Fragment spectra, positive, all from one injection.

{"id": "F1", "parent_mz": 362.1557, "z": "1+", "MZ": [70.0289, 86.0965, 88.0393, 101.0599, 111.0441, 116.0705, 125.0596, 126.0913, 130.0498, 132.1018, 151.0390, 151.0753, 157.0607, 158.0448, 161.0630, 169.0495, 178.0894, 185.0556, 185.1284, 203.0662, 207.1106, 231.0608], "relInt": [0.185, 0.748, 0.360, 0.126, 0.163, 0.308, 0.256, 0.178, 0.184, 0.281, 0.130, 0.323, 0.141, 0.267, 1.000, 0.874, 0.405, 0.494, 0.433, 0.163, 0.434, 0.359], "assignment": ["C3H4NO+", "C5H12N+", "C3H6NO2+", "C5H9O2+", "C6H7O2+", "C5H10NO2+", "C7H9O2+", "C7H12NO+", "C5H8NO3+", "C6H14NO2+", "C8H7O3+", "C9H11O2+", "C6H9N2O3+", "C6H8NO4+", "", "C8H9O4+ (C6H15N3O4 lost)", "", "C7H9N2O4+ (C7H15NO4 lost)", "C9H17N2O2+ (C5H7NO6 lost)", "C7H11N2O5+ (C7H13NO3 lost)", "", "C8H11N2O6+ (C6H13NO2 lost)"]}
Annotation: C14H24N3O8+; most likely C14H23N3O8 as [M+H]+. No structure assigned. Class: Polypeptides. Eluted at 0.6 min.
Ranked candidates for C14H23N3O8 [M+H]+: Asp-Asp-Ile, CCC(C)C(NC(=O)C(CC(=O)O)NC(=O)C(N)CC(=O)O)C(=O)O: 13%; Asp-Asp-Leu, CC(C)CC(NC(=O)C(CC(=O)O)NC(=O)C(N)CC(=O)O)C(=O)O: 11%; not listed: 76%

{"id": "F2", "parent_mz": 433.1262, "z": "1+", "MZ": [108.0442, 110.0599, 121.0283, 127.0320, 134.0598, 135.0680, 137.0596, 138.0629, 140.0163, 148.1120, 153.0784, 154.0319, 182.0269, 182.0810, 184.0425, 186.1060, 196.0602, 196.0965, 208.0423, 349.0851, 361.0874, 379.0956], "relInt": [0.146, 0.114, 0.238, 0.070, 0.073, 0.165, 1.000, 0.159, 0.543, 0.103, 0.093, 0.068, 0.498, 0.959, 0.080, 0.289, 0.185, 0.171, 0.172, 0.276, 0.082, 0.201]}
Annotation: Precursor loses 3 H2O to 379.0956. By mass alone: 148.1120 C10H14N+, 110.0599 C6H8NO+, 108.0442 C6H6NO+. Formula candidates: C17H25N2O9S+ (score 0.17, explains 91%). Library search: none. Eluted at 0.6 min.

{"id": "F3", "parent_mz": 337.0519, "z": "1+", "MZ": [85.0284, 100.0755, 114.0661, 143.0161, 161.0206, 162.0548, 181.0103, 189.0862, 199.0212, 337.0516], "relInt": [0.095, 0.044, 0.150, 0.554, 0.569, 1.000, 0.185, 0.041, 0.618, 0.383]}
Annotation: Precursor loses C6H8O6 to 161.0206. By mass alone: 114.0661 C4H8N3O+, 85.0284 C4H5O2+. Formula candidates: C11H17N2O6S2+ (score 0.25, explains 86%). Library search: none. Eluted at 0.6 min.

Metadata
Organism or sample type: Homo sapiens
Acquired on: Q Exactive
Clinical group: type 1 diabetes, overweight
Method: C18 RP-UHPLC, positive mode, Q Exactive
Material: urine
Data set: IIN - Seed Urine Data
